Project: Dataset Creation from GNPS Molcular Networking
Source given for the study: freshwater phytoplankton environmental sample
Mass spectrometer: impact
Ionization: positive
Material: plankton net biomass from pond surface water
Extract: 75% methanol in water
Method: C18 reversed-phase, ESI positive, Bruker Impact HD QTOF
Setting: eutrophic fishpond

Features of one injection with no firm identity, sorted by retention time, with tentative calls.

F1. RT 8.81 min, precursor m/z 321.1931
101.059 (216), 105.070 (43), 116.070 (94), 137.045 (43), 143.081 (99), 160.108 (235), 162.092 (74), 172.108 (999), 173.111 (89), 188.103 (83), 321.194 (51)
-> By mass alone: 143.081 C6H11N2O2+, 116.070 C5H10NO2+. Tentative formulas, best first: C16H25N4O3+, score 0.19.

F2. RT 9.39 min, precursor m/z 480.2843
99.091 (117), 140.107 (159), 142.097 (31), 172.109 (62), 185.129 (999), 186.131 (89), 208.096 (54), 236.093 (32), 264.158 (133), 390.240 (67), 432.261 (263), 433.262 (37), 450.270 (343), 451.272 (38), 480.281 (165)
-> Mass differences fit CH2O to 450.270. By mass alone: 99.091 C5H11N2+. Tentative formulas, best first: C23H38N5O6+, score 0.10.

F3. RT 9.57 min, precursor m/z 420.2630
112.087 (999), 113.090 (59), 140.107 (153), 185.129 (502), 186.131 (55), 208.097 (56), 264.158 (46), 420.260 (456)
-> Unassigned.

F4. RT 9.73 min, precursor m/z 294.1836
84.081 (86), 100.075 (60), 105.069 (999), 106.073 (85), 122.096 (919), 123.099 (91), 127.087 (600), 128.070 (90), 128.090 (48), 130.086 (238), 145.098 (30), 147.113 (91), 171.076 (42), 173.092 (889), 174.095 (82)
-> Tentative formulas, best first: C15H24N3O3+, score 0.59. Assuming C15H24N3O3+: peaks explained: 173.092 C7H13N2O3+, 171.076 C7H11N2O3+, 147.113 C6H15N2O2+, 130.086 C6H12NO2+, 128.070 C6H10NO2+, 127.087 C6H11N2O+, 122.096 C8H12N+, 105.069 C8H9+, 100.075 C5H10NO+, 84.081 C5H10N+.

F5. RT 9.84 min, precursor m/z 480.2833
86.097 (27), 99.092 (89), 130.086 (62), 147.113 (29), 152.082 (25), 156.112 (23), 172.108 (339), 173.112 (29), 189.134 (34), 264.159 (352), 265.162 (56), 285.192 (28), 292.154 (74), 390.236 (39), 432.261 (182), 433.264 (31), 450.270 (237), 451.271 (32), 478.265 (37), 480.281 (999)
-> Mass differences fit CH2O to 450.270. By mass alone: 147.113 C6H15N2O2+, 99.092 C5H11N2+, 86.097 C5H12N+.

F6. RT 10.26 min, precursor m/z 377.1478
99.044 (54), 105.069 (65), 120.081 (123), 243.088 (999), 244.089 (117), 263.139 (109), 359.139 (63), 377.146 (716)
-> [M+H]+ of C17H20N4O6, probably Riboflavin, Cc1cc2nc3c(=O)[nH]c(=O)nc-3n(CC(O)C(O)C(O)CO)c2cc1C.
Peak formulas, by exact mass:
m/z 99.044 C5H7O2+
m/z 105.069 C8H9+
m/z 120.081 C8H10N+
m/z 263.139 C14H19N2O3+
m/z 377.146 C17H21N4O6+ precursor
Chance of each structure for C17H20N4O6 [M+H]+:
Riboflavin, Cc1cc2nc3c(=O)[nH]c(=O)nc-3n(CC(O)C(O)C(O)CO)c2cc1C: 0.87
none of these: 0.13

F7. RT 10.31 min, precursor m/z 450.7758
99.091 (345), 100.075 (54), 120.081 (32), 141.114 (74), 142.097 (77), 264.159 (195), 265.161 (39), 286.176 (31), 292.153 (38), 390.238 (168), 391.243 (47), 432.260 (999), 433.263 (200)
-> By mass alone: 142.097 C6H12N3O+, 99.091 C5H11N2+.

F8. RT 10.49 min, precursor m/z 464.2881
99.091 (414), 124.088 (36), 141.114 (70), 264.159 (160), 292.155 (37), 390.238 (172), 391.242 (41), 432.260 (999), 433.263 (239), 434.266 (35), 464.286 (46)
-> Mass differences fit CH4O to 432.260. By mass alone: 99.091 C5H11N2+.

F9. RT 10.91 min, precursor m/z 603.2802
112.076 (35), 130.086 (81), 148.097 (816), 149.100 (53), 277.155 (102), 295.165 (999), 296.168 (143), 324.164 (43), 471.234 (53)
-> By mass alone: 148.097 C6H14NO3+. Tentative formulas, best first: C27H43N2O13+, score 0.08.

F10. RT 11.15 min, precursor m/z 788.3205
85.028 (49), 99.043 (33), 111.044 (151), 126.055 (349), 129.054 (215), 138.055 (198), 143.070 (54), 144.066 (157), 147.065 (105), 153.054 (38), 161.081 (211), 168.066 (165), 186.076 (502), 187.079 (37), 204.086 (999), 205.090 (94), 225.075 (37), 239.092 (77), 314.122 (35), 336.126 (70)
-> Tentative composition C32H54NO21+. Likely class: Organooxygen compounds.
Peak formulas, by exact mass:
m/z 85.028 C4H5O2+
m/z 111.044 C6H7O2+
m/z 126.055 C6H8NO2+
m/z 129.054 C6H9O3+
m/z 138.055 C7H8NO2+
m/z 143.070 C7H11O3+
m/z 144.066 C6H10NO3+
m/z 147.065 C6H11O4+
m/z 161.081 C7H13O4+
m/z 168.066 C8H10NO3+
m/z 186.076 C8H12NO4+
m/z 204.086 C8H14NO5+
m/z 239.092 C12H15O5+

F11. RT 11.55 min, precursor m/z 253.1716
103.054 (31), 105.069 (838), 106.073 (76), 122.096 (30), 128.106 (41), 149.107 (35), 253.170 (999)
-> Ion C17H21N2+, likely [M+H]+ of C17H20N2; structure open.
Peak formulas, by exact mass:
m/z 105.069 C8H9+
m/z 149.107 C9H13N2+
m/z 253.170 C17H21N2+ precursor

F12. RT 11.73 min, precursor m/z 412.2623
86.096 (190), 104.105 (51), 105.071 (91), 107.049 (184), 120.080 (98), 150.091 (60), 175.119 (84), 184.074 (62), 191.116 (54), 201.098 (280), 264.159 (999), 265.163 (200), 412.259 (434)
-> By mass alone: 120.080 C8H10N+, 105.071 C8H9+, 86.096 C5H12N+.

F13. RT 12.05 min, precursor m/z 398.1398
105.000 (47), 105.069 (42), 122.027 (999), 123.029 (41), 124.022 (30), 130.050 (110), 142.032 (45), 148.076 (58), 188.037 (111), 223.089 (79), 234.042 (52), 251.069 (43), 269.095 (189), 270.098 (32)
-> Ion C17H24N3O6S+, likely [M+H]+ of C17H23N3O6S; structure open.
Peak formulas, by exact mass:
m/z 105.000 C3H5O2S+
m/z 105.069 C8H9+
m/z 122.027 C3H8NO2S+
m/z 130.050 C5H8NO3+
m/z 142.032 C6H8NOS+
m/z 148.076 C9H10NO+
m/z 188.037 C7H10NO3S+
m/z 223.089 C11H15N2OS+
m/z 234.042 C8H12NO5S+
m/z 269.095 C12H17N2O3S+
Chance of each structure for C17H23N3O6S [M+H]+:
NC(CCC(=O)NC(CSC(=O)NCCc1ccccc1)C(=O)O)C(=O)O (in silico): 0.16
none of these: 0.84

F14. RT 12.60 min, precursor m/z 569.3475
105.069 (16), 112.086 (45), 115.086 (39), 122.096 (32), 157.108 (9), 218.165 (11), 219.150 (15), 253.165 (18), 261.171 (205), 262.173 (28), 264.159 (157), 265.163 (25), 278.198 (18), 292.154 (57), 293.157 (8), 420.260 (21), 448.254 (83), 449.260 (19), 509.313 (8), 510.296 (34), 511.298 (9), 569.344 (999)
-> By mass alone: 122.096 C8H12N+, 115.086 C5H11N2O+, 112.086 C5H10N3+.

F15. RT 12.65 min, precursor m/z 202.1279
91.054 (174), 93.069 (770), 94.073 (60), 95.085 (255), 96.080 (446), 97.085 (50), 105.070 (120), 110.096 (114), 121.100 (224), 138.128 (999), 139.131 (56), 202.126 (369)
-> [M+H]+ of C10H19NOS, probably 9-methanesulfinylnonanenitrile, C[S+]([O-])CCCCCCCCC#N. Likely class: Sulfoxides.
Peak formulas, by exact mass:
m/z 91.054 C7H7+
m/z 93.069 C7H9+
m/z 95.085 C7H11+
m/z 96.080 C6H10N+ from *CCCCCC#N
m/z 105.070 C8H9+ (loss of C2H11NOS)
m/z 110.096 C7H12N+ from *CCCCCCC#N
m/z 121.100 C9H13+ (loss of CH7NOS)
m/z 138.128 C9H16N+ from *CCCCCCCCC#N
m/z 202.126 C10H20NOS+ precursor
Chance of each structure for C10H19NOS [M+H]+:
9-methanesulfinylnonanenitrile, C[S+]([O-])CCCCCCCCC#N: 0.87
none of these: 0.13

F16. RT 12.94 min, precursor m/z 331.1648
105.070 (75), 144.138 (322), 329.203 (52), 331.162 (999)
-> Ion C16H24N2NaO4+, likely [M+Na]+ of C16H24N2O4; structure open. This ion alone may not settle the call.
Peak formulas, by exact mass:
m/z 105.070 C8H9+
m/z 144.138 C8H18NO+
m/z 331.162 C16H24N2NaO4+ precursor

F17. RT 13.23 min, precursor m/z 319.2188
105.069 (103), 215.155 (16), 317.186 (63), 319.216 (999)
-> Ion C22H27N2+, likely [M+H]+ of C22H26N2; structure open.
Peak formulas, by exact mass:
m/z 105.069 C8H9+
m/z 215.155 C14H19N2+
m/z 319.216 C22H27N2+ precursor

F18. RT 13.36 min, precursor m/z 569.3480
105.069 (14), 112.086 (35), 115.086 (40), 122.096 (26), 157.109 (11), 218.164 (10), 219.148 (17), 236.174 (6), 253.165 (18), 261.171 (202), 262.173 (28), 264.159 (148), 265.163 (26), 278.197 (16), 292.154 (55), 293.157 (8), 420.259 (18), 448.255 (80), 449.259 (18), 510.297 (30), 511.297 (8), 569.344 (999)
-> By mass alone: 122.096 C8H12N+, 115.086 C5H11N2O+, 112.086 C5H10N3+, 105.069 C8H9+.

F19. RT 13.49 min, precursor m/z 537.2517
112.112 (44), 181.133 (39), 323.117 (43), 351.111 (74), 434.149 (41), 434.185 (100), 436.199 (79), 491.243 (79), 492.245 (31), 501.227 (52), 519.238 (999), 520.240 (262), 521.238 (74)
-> Mass differences fit H2O to 519.238. Tentative formulas, best first: C30H32F3N4O2+, score 0.25.

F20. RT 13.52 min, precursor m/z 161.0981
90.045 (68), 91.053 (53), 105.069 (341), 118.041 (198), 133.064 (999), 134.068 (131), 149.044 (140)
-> Tentative formulas, best first: C11H13O+, score 0.60. Assuming C11H13O+: peaks explained: 133.064 C9H9O+, 105.069 C8H9+, 91.053 C7H7+.

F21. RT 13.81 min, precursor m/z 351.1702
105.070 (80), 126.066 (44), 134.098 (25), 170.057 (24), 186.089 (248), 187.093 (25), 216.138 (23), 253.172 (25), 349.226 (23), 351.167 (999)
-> Tentative composition C19H24N2NaO3+. Likely class: Carboxylic acids and derivatives.
Peak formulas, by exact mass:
m/z 105.070 C8H9+
m/z 170.057 C9H9NNaO+
m/z 186.089 C10H13NNaO+
m/z 216.138 C14H18NO+
m/z 351.167 C19H24N2NaO3+ precursor
Chance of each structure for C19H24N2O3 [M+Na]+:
COc1ccc(NCCC(=O)NCc2ccc(C)cc2)c(OC)c1: 0.07
COc1ccc(NCCC(=O)NCc2ccc(C)cc2)cc1OC: 0.04
COc1ccc(OC)c(NCCC(=O)NCc2ccc(C)cc2)c1: 0.04
none of these: 0.85

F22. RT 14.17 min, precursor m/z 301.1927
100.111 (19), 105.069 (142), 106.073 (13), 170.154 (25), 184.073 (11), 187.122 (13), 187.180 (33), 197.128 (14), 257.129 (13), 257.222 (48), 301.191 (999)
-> Ion C18H25N2O2+, likely [M+H]+ of C18H24N2O2; structure open.
Peak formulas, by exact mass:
m/z 105.069 C8H9+
m/z 170.154 C10H20NO+
m/z 187.122 C12H15N2+
m/z 197.128 C10H17N2O2+
m/z 257.129 C15H17N2O2+ (loss of C3H8)
m/z 301.191 C18H25N2O2+ precursor
